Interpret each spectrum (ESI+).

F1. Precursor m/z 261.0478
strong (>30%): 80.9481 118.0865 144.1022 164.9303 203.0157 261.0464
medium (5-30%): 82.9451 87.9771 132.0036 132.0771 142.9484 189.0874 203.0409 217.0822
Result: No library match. No formula scored well. RT 39 s.

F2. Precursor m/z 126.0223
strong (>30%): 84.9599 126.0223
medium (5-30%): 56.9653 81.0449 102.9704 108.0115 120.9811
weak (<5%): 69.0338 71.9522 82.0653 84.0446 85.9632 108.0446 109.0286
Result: The ion is C2H8NO3S+. Much of the strong signal is not assigned to this ion. RT 40 s.

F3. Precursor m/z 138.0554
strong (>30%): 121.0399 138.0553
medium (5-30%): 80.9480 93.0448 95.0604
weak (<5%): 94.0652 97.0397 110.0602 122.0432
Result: Best ion formula, uncertain: C7H8NO2+. This scan alone may not settle the call. Much of the strong signal is not assigned to this ion. RT 41 s.

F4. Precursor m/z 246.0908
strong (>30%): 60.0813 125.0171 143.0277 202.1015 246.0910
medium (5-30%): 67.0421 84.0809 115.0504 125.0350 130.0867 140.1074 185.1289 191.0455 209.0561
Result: Ion C9H16N3O3S+, likely [M]+ of C9H16N3O3S; structure open. Confidence 0.71. RT 41 s.
Peak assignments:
  m/z 246.0910 precursor
  m/z 202.1015 C8H16N3OS+ (loss of CO2)
  m/z 143.0277 C5H7N2OS+
  m/z 140.1074 C8H14NO+
  m/z 130.0867 C6H12NO2+
  m/z 125.0350 C5H5N2O2+
  m/z 125.0171 C5H5N2S+
  m/z 115.0504 C4H7N2O2+
  m/z 84.0809 C5H10N+
  m/z 60.0813 C3H10N+

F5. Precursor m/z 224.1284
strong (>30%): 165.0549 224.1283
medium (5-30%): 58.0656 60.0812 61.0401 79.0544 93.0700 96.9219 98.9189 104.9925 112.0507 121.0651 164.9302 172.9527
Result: The ion is C12H18NO3+. This scan alone may not settle the call. Confidence 0.96. RT 41 s.
Peak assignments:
  m/z 224.1283 precursor
  m/z 165.0549 C9H9O3+ (loss of C3H9N)
  m/z 121.0651 C8H9O+
  m/z 93.0700 C7H9+
  m/z 79.0544 C6H7+
  m/z 60.0812 C3H10N+
  m/z 58.0656 C3H8N+

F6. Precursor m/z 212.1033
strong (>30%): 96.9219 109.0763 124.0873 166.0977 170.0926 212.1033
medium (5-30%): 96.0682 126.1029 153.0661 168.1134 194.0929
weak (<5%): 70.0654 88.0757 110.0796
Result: Tentatively N-Acetyl-3-methylhistidine, CC(=O)NC(Cc1cncn1C)C(=O)O (C9H13N3O3, [M+H]+). Confidence 0.57. RT 42 s.
Chance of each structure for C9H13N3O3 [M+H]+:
  N-Acetyl-3-methylhistidine, CC(=O)NC(Cc1cncn1C)C(=O)O, p=0.57
  N-Acetyl-1-methyl-histidine, CC(=O)NC(Cc1cn(C)cn1)C(=O)O, p=0.13
  other, p=0.30
Peak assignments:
  m/z 212.1033 precursor
  m/z 194.0929 C9H12N3O2+ (loss of H2O)
  m/z 170.0926 C7H12N3O2+ (loss of C2H2O)
  m/z 168.1134 C8H14N3O+ (loss of CO2)
  m/z 166.0977 C8H12N3O+ (loss of CH2O2)
  m/z 153.0661 C7H9N2O2+ (loss of C2H5NO)
  m/z 126.1029 C6H12N3+ (loss of C3H2O3)
  m/z 124.0873 C6H10N3+ (loss of C3H4O3)
  m/z 109.0763 C6H9N2+
  m/z 88.0757 C4H10NO+
  m/z 70.0654 C4H8N+

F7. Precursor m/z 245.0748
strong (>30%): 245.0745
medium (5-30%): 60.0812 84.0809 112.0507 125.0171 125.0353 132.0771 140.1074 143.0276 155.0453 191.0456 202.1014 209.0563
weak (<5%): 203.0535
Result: The ion is C7H14N2NaO6+. Another ion of the same compound would help confirm this. RT 42 s.

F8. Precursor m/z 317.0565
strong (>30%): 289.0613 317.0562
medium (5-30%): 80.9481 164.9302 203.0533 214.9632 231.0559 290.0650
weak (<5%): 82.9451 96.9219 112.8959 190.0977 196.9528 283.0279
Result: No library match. No formula scored well. Precursor loses CO to 289.0613, C3H2O3 to 231.0559. RT 43 s.

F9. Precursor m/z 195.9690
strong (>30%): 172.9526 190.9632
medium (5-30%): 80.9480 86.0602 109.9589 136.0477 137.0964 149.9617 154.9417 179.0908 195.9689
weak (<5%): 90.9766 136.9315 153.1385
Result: Reads as inorganic or metal-containing ion. Confidence 0.80. RT 45 s.

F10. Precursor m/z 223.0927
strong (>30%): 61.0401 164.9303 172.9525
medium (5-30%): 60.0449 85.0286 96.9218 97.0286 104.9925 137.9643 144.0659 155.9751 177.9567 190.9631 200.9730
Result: Ion C7H15N2O6+, likely [M+H]+ of C7H14N2O6; structure open. RT 46 s.

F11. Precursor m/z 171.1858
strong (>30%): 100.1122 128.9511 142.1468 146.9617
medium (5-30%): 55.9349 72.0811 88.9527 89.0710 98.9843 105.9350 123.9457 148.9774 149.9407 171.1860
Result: Ion C10H23N2+, likely [M+H]+ of C10H22N2; structure open. RT 46 s.

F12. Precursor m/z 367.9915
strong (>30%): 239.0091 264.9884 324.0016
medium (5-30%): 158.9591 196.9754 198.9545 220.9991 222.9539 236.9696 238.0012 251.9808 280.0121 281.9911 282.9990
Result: Reads as metal adduct ion. Confidence 0.78. RT 46 s.

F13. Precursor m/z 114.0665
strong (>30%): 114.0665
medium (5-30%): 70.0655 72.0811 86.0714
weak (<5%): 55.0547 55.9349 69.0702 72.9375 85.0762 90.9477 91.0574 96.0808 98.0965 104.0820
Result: Best ion formula, uncertain: C4H8N3O+. RT 47 s.

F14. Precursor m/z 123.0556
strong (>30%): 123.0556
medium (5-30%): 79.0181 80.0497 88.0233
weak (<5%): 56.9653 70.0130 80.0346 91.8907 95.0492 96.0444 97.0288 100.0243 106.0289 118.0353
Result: The ion is C6H7N2O+. This scan alone may not settle the call. RT 47 s.

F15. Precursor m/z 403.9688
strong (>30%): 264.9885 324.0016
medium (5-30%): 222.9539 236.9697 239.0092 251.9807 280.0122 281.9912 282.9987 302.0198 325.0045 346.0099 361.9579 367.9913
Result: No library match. No formula scored well. Precursor loses HCl to 367.9913, HPO3 to 324.0016. RT 48 s.

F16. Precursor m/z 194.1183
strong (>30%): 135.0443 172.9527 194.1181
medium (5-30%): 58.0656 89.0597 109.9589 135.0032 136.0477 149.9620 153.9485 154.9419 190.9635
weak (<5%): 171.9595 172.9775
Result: Best ion formula, uncertain: C11H16NO2+. RT 48 s.

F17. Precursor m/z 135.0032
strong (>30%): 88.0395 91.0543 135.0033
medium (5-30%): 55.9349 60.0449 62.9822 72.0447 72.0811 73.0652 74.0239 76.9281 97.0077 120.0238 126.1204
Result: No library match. No formula scored well. RT 48 s.

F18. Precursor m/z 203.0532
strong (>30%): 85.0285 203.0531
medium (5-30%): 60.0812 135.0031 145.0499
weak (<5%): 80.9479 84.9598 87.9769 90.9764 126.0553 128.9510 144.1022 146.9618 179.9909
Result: Best ion formula, uncertain: C6H12NaO6+. Confidence 0.52. RT 49 s.
Peak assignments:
  m/z 203.0531 precursor
  m/z 145.0499 C6H9O4+ (loss of H3NaO2)
  m/z 85.0285 C4H5O2+

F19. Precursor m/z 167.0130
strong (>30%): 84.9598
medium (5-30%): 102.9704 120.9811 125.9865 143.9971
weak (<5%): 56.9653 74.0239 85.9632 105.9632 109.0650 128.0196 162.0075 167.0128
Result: Reads as inorganic or metal-containing ion. Confidence 0.80. RT 49 s.

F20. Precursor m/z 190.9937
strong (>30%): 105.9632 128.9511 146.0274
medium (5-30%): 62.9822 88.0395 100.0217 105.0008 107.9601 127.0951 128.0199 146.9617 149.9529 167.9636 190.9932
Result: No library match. No formula scored well. RT 50 s.

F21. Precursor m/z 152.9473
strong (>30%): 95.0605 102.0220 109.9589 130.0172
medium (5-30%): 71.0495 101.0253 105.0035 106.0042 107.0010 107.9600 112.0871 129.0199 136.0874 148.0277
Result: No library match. No formula scored well. RT 50 s.

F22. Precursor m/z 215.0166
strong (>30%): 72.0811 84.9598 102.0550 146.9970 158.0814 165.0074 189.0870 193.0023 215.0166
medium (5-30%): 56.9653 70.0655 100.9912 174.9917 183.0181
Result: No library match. No formula scored well. RT 51 s.

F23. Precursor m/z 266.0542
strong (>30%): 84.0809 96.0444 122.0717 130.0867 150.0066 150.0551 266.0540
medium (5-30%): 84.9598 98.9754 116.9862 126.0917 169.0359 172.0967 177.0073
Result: Best ion formula, uncertain: C9H13KN3O4+. Another ion of the same compound would help confirm this. Confidence 0.73. RT 51 s.
Peak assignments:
  m/z 266.0540 precursor
  m/z 177.0073 C6H6KN2O2+ (loss of C3H7NO2)
  m/z 150.0551 C8H8NO2+
  m/z 150.0066 C4H5KN3O+
  m/z 130.0867 C6H12NO2+
  m/z 126.0917 C7H12NO+
  m/z 122.0717 C6H8N3+
  m/z 96.0444 C5H6NO+
  m/z 84.0809 C5H10N+

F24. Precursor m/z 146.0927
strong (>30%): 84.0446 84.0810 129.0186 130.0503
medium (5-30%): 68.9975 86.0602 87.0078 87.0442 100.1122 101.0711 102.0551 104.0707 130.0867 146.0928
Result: Ion C5H12N3O2+, likely [M+H]+ of C5H11N3O2; structure open. RT 52 s.

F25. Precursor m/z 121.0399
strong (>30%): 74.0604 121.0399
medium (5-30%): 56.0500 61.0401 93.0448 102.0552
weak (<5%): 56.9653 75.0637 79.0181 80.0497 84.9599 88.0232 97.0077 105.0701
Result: Best ion formula, uncertain: C6H5N2O+. RT 53 s.

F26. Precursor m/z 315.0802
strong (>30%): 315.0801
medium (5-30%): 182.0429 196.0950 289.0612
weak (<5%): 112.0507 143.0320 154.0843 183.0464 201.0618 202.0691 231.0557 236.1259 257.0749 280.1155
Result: The ion is C10H16N2NaO8+. Likely class: Carboxylic acids and derivatives. Confidence 0.99. RT 53 s.
Peak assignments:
  m/z 315.0801 precursor
  m/z 257.0749 C8H14N2NaO6+ (loss of C2H2O2)
  m/z 202.0691 C6H13NNaO5+
  m/z 201.0618 C5H13O8+
  m/z 196.0950 C8H15NNaO3+
  m/z 182.0429 C6H9NNaO4+
  m/z 154.0843 C6H13NNaO2+
  m/z 143.0320 C4H8NaO4+

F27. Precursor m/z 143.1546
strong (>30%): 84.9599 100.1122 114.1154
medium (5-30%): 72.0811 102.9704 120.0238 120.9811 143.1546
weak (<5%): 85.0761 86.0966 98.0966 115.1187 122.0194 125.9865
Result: Ion C8H19N2+, likely [M+H]+ of C8H18N2; structure open. Much of the strong signal is not assigned to this ion. RT 53 s.

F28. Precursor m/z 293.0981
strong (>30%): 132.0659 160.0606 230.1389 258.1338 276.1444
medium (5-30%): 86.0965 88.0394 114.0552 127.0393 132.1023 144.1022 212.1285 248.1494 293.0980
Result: Likely EDTA, O=C(O)CN(CCN(CC(=O)O)CC(=O)O)CC(=O)O (C10H16N2O8, [M+H]+). Much of the strong signal is not assigned to this ion. RT 53 s.

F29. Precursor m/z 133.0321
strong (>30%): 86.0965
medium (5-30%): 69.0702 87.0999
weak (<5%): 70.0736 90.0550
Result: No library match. No formula scored well. Fragments with one fitting formula: 69.0702 C5H9+. RT 53 s.

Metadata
Organism: Rattus norvegicus
Instrument: Q Exactive
Sex: female
Study: Nicotine Feeding Response Metabolomics
